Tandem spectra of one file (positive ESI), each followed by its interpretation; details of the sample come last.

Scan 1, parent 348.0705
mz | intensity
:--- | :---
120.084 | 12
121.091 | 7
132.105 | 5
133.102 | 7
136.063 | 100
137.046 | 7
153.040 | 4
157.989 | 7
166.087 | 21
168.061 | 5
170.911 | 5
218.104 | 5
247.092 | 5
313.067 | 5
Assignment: Tentatively adenosine 5'-monophosphate, Nc1ncnc2c1ncn2C1OC(COP(=O)(O)O)C(O)C1O or a related isomer (C10H14N5O7P, [M+H]+). (p = 0.55). RT = 1.3 min.
Structure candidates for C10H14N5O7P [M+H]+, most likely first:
  9% 2'-Adenylic acid, Nc1ncnc2c1ncn2C1OC(CO)C(O)C1OP(=O)(O)O
  4% 3'-AMP, Nc1ncnc2c1ncn2C1OC(CO)C(OP(=O)(O)O)C1O
  3% adenosine 5'-monophosphate, Nc1ncnc2c1ncn2C1OC(COP(=O)(O)O)C(O)C1O
  84% none of these

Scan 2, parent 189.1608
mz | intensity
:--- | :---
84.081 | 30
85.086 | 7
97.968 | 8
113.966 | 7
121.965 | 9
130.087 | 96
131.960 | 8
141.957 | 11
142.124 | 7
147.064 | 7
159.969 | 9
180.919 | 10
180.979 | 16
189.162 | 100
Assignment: Best ion formula, uncertain: C9H21N2O2+. This scan alone may not settle the call. (p = 0.89). RT = 1.3 min.
Peak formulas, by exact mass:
  84.081 C5H10N+
  130.087 C6H12NO2+
  142.124 C8H16NO+
  189.162 precursor

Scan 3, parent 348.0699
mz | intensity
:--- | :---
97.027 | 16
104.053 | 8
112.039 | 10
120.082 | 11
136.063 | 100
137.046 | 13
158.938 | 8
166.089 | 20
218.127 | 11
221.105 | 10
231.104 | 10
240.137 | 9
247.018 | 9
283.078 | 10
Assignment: [M+H]+ of C10H14N5O7P; probably adenosine 5'-monophosphate, Nc1ncnc2c1ncn2C1OC(COP(=O)(O)O)C(O)C1O or a near isomer. Likely class: Purine nucleotides. (p = 0.76). RT = 1.6 min.
Structure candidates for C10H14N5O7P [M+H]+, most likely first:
  26% adenosine 5'-monophosphate, Nc1ncnc2c1ncn2C1OC(COP(=O)(O)O)C(O)C1O
  9% 2'-Adenylic acid, Nc1ncnc2c1ncn2C1OC(CO)C(O)C1OP(=O)(O)O
  5% 3'-AMP, Nc1ncnc2c1ncn2C1OC(CO)C(OP(=O)(O)O)C1O
  5% Alpha-adenosine monophosphate, Nc1ncnc2ncn(C3OC(COP(=O)(O)O)C(O)C3O)c12
  3% N=c1ncn(C2OC(COP(=O)(O)O)C(O)C2O)c2nc[nH]c12
  52% none of these
Peak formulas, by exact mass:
  97.027 C3H3N3O+•
  120.082 C8H10N+
  136.063 C5H6N5+

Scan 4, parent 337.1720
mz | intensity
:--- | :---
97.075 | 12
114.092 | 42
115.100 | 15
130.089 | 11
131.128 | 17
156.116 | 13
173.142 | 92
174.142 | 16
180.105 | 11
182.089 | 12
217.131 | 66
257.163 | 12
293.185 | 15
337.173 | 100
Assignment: Losses from the precursor: CO2 to 293.185. No formula scored well. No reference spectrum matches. RT = 1.4 min

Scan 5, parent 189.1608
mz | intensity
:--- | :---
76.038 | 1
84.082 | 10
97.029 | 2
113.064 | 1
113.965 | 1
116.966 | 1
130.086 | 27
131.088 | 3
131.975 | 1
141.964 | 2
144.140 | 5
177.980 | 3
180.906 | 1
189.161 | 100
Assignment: Losses from the precursor: CH3NO to 144.140. By mass alone: 144.140 C8H18NO+, 84.082 C5H10N+. No formula scored well. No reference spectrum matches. RT = 1.7 min

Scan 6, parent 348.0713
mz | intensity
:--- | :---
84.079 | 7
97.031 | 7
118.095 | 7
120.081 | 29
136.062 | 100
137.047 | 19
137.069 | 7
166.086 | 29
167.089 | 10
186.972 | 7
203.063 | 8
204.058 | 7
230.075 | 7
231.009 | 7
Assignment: [M+H]+ of C10H14N5O7P; probably 3'-AMP, Nc1ncnc2c1ncn2C1OC(CO)C(OP(=O)(O)O)C1O or a near isomer. (p = 0.70). RT = 1.2 min.
Structure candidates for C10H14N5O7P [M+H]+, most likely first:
  30% 2'-Adenylic acid, Nc1ncnc2c1ncn2C1OC(CO)C(O)C1OP(=O)(O)O
  11% 3'-AMP, Nc1ncnc2c1ncn2C1OC(CO)C(OP(=O)(O)O)C1O
  6% Nc1ncnc2c1ncn2C1OC(CO)C(O)(P(=O)(O)O)C1O
  4% Nc1ncnc2c1ncn2C1OC(CO)C2OP(O)(O)(O)OC21
  4% Nc1ncnc2c1ncn2C1(P(=O)(O)O)OC(CO)C(O)C1O
  45% none of these
Peak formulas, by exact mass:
  120.081 C8H10N+
  136.062 C4H10NO4+
  137.047 C5H5N4O+

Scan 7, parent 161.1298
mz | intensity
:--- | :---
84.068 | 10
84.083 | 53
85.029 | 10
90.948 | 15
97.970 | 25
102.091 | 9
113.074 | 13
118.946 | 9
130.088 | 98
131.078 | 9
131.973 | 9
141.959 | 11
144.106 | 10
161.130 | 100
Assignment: Losses from the precursor: CH5N to 130.088. By mass alone: 130.088 C6H12NO2+. No formula scored well. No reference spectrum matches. RT = 1.5 min

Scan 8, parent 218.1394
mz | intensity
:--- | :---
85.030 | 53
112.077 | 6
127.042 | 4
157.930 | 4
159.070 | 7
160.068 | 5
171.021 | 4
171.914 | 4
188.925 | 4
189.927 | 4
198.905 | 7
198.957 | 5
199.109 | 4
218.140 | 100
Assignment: Ion formula C10H20NO4+; adduct and structure open. RT = 1.3 min

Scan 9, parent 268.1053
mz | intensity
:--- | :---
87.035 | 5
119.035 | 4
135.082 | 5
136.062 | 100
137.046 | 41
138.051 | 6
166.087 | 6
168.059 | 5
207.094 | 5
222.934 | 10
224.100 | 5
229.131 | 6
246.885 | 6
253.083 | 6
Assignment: Best ion formula, uncertain: C10H14N5O4+. (p = 0.66). RT = 1.3 min.
Structure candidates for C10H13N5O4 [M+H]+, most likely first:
  22% Adenosine, Nc1ncnc2c1ncn2C1OC(CO)C(O)C1O
  78% none of these
Peak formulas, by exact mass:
  136.062 C5H6N5+
  137.046 C5H5N4O+

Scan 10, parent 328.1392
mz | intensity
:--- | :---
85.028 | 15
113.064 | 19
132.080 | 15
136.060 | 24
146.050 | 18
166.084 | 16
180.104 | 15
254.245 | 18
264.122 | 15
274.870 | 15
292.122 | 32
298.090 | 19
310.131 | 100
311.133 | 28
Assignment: Best ion formula, uncertain: C15H22NO7+. RT = 1.7 min

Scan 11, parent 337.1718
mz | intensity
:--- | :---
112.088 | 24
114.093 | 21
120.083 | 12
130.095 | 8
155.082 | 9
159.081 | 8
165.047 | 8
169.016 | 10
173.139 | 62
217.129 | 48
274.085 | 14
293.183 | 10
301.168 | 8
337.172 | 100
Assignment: Losses from the precursor: CO2 to 293.183. By mass alone: 112.088 C5H10N3+. No formula scored well. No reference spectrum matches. RT = 1.3 min

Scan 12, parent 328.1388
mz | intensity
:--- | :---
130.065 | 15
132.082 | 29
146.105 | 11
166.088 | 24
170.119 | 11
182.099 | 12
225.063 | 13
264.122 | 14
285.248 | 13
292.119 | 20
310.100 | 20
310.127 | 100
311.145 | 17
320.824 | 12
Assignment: Best ion formula, uncertain: C15H22NO7+. RT = 1.7 min

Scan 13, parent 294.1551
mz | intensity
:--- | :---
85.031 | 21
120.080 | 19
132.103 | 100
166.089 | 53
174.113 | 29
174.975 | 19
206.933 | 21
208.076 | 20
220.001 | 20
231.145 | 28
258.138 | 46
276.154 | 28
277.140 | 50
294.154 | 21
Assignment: Ion formula C12H24NO7+; adduct and structure open. This scan alone may not settle the call. Some main peaks are unassigned, so the spectrum may be mixed. RT = 1.2 min

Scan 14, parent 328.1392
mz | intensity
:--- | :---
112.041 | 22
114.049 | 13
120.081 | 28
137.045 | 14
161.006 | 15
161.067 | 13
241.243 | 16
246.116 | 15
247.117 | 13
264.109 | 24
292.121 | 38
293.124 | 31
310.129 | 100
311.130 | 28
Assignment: Ion formula C15H22NO7+; adduct and structure open. RT = 1.6 min

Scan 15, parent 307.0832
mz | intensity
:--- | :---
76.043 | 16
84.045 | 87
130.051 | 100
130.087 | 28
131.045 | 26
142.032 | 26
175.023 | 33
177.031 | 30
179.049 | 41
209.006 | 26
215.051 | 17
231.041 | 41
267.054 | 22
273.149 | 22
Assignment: By mass alone: 84.045 C4H6NO+. No formula scored well. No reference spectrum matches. RT = 1.6 min

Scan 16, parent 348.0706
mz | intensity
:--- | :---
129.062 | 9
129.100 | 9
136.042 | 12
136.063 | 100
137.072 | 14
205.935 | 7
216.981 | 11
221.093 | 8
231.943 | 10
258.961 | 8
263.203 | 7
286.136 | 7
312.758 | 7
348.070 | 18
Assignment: Likely formula C10H14N5O7P ([M+H]+, ion C10H15N5O7P+). Likely class: Purine nucleotides. (p = 0.89). RT = 1.6 min.
Structure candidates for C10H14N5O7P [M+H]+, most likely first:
  26% adenosine 5'-monophosphate, Nc1ncnc2c1ncn2C1OC(COP(=O)(O)O)C(O)C1O
  12% 2'-Deoxyguanosine 5'-monophosphate, Nc1nc(O)c2ncn(C3CC(O)C(COP(=O)(O)O)O3)c2n1
  6% 2'-Adenylic acid, Nc1ncnc2c1ncn2C1OC(CO)C(O)C1OP(=O)(O)O
  4% 3'-AMP, Nc1ncnc2c1ncn2C1OC(CO)C(OP(=O)(O)O)C1O
  3% Alpha-adenosine monophosphate, Nc1ncnc2ncn(C3OC(COP(=O)(O)O)C(O)C3O)c12
  49% none of these
Peak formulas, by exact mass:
  136.063 C5H6N5+
  137.072 C7H9N2O+
  348.070 precursor

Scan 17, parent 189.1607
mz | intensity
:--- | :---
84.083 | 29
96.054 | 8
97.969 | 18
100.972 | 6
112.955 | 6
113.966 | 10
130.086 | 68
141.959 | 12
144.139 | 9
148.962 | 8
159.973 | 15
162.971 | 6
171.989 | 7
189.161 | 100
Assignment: Ion formula C9H21N2O2+; adduct and structure open. This scan alone may not settle the call. RT = 1.4 min

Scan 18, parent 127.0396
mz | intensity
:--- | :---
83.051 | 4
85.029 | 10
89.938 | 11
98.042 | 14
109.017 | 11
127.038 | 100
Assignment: Best ion formula, uncertain: C6H7O3+. Possibly formed in the source. RT = 1.5 min

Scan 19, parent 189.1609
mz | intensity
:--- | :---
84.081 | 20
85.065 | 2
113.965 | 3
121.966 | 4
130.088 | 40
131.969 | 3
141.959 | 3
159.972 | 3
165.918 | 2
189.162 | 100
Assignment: Best ion formula, uncertain: C9H21N2O2+. This scan alone may not settle the call. (p = 0.89). RT = 1.6 min.
Peak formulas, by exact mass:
  84.081 C5H10N+
  85.065 C5H9O+
  130.088 C6H12NO2+
  189.162 precursor

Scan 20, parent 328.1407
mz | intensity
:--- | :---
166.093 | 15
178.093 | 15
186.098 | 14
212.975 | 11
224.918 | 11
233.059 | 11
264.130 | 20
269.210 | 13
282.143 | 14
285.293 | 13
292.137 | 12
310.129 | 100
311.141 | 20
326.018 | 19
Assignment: Ion formula C15H22NO7+; adduct and structure open. This scan alone may not settle the call. Some main peaks are unassigned, so the spectrum may be mixed. RT = 1.6 min

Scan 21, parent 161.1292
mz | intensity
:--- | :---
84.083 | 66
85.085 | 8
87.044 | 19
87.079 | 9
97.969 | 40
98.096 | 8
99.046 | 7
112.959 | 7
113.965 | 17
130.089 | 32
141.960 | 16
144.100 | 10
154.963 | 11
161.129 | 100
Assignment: Best ion formula, uncertain: C7H17N2O2+. Some main peaks are unassigned, so the spectrum may be mixed. RT = 1.5 min

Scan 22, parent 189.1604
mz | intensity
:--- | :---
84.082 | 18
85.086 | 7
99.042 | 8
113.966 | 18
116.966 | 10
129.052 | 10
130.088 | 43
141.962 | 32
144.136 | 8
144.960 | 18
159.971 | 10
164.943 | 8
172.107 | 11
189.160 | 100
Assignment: Best ion formula, uncertain: C9H21N2O2+. RT = 1.4 min

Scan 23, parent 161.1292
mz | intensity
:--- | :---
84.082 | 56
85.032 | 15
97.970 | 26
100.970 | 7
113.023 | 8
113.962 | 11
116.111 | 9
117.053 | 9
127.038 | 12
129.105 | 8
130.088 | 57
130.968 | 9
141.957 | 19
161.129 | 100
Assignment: Ion formula C7H17N2O2+; adduct and structure open. RT = 1.5 min

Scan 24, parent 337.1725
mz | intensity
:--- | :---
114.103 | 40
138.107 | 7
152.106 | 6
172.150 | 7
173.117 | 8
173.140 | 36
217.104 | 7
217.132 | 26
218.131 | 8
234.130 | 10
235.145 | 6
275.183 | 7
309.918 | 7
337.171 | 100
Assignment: By mass alone: 173.140 C7H17N4O+, 114.103 C5H12N3+. No formula scored well. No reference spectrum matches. RT = 1.3 min

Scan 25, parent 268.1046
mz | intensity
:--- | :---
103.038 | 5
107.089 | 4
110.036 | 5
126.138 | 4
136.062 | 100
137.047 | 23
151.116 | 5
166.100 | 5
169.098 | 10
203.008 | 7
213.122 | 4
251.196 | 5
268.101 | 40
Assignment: Tentatively Adenosine, Nc1ncnc2c1ncn2C1OC(CO)C(O)C1O or a related isomer (C10H13N5O4, [M+H]+). Likely class: Purine nucleosides. (p = 0.55). RT = 1.3 min.
Structure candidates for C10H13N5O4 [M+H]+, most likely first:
  21% Adenosine, Nc1ncnc2c1ncn2C1OC(CO)C(O)C1O
  4% 2-(hydroxymethyl)-5-(2-imino-1H-purin-9-yl)oxolane-3,4-diol, N=c1nc2c(c[nH]1)ncn2C1OC(CO)C(O)C1O
  3% 2-(6-aminopurin-9-yl)-2-(hydroxymethyl)oxolane-3,4-diol, Nc1ncnc2c1ncn2C1(CO)OCC(O)C1O
  3% 2-(6-aminopurin-9-yl)oxane-3,4,5-triol, Nc1ncnc2c1ncn2C1OCC(O)C(O)C1O
  69% none of these
Peak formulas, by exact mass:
  110.036 C4H4N3O+
  136.062 C5H6N5+
  137.047 C5H5N4O+
  169.098 C8H13N2O2+

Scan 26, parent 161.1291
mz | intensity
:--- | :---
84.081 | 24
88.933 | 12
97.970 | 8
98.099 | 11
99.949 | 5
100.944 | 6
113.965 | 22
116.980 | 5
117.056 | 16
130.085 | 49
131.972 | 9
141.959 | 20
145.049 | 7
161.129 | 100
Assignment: Best ion formula, uncertain: C7H17N2O2+. This scan alone may not settle the call. RT = 1.5 min

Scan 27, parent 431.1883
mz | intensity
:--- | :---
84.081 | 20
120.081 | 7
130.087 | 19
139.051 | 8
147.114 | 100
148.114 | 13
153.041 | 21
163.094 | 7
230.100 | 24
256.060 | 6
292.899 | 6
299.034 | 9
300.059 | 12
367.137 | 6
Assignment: By mass alone: 148.114 C10H14N+, 147.114 C6H15N2O2+, 139.051 C6H7N2O2+, 130.087 C6H12NO2+, 120.081 C8H10N+, 84.081 C5H10N+. No formula scored well. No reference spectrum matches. RT = 1.5 min

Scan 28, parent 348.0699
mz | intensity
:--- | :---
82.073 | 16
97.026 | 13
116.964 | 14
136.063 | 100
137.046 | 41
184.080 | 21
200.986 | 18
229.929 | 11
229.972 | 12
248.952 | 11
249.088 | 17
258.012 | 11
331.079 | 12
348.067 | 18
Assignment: Tentatively adenosine 5'-monophosphate, Nc1ncnc2c1ncn2C1OC(COP(=O)(O)O)C(O)C1O or a related isomer (C10H14N5O7P, [M+H]+). (p = 0.57). RT = 1.6 min.
Structure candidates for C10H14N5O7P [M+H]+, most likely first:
  23% adenosine 5'-monophosphate, Nc1ncnc2c1ncn2C1OC(COP(=O)(O)O)C(O)C1O
  14% 2'-Adenylic acid, Nc1ncnc2c1ncn2C1OC(CO)C(O)C1OP(=O)(O)O
  5% 3'-AMP, Nc1ncnc2c1ncn2C1OC(CO)C(OP(=O)(O)O)C1O
  4% N=c1ncn(C2OC(COP(=O)(O)O)C(O)C2O)c2nc[nH]c12
  3% Alpha-adenosine monophosphate, Nc1ncnc2ncn(C3OC(COP(=O)(O)O)C(O)C3O)c12
  51% none of these
Peak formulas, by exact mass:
  136.063 C5H6N5+
  249.088 C10H11N5O3+•

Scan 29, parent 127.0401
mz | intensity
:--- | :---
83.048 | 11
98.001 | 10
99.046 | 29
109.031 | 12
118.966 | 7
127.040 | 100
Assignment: Losses from the precursor: H2O to 109.031, CO to 99.046. No formula scored well. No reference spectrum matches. RT = 1.5 min

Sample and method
Source: Mus musculus
Instrument: maXis 4G
Study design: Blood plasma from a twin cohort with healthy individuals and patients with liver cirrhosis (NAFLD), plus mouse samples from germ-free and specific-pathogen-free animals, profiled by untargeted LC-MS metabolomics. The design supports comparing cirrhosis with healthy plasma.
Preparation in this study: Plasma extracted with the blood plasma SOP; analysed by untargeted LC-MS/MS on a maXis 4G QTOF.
Group: germ-free mouse
Project: Nobel twin study blood plasma
Accession: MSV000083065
